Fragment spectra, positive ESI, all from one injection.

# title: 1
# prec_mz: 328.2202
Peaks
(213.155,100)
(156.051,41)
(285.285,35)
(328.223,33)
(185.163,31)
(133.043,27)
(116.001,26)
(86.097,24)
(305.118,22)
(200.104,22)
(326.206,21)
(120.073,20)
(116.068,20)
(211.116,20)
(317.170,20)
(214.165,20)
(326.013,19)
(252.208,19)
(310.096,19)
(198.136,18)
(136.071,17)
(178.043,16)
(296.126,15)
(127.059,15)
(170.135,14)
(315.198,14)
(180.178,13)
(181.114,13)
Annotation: Tentative composition C16H30N3O4+. A better scan would help confirm this. Some main peaks are unassigned, so the spectrum may be mixed. Eluted at 130 s.

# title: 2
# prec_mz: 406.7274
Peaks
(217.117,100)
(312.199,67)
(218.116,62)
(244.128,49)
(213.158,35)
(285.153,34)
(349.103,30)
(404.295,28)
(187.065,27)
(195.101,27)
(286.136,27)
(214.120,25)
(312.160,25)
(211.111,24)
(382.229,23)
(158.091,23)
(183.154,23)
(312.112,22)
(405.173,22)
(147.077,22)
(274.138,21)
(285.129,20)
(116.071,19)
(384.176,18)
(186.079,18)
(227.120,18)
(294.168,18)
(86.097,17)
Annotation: Small ions: 116.071 C5H10NO2+, 86.097 C5H12N+. Often a marker: 86.097 (leucine or isoleucine immonium); isomers are possible. Eluted at 153 s.

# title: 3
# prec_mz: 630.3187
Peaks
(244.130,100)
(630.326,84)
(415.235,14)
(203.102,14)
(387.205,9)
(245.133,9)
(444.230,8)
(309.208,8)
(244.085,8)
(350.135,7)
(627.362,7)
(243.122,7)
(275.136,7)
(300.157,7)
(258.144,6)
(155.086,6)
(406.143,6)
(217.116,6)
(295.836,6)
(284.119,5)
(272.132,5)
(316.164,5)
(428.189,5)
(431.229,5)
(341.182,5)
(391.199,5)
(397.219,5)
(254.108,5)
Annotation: C30H44N7O8+; most likely C30H43N7O8 as [M+H]+. No structure assigned. Class: Polypeptides. A better scan would help confirm this. (p = 0.89). Eluted at 139 s.
Peaks: m/z 155.086 C12H11+ | m/z 254.108 C6H16N5O6+ | m/z 406.143 C16H20N7O6+ | m/z 630.326 precursor
Possible structures for C30H43N7O8 [M+H]+ (probability): 19% NCCCCC(NC(=O)C1CCC(=O)N1)C(=O)NC(Cc1ccccc1)C(=O)N1CCCC1C(=O)NC(CCC(N)=O)C(=O)O (in silico) | 81% something else

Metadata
Sample origin: Staphylococcus aureus
Instrument: maXis
Extract: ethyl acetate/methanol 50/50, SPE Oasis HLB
Material: bacterial isolate extract
Clinical group: atopic dermatitis
Study: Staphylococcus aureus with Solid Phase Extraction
Tags: metabolomics, LC-MS
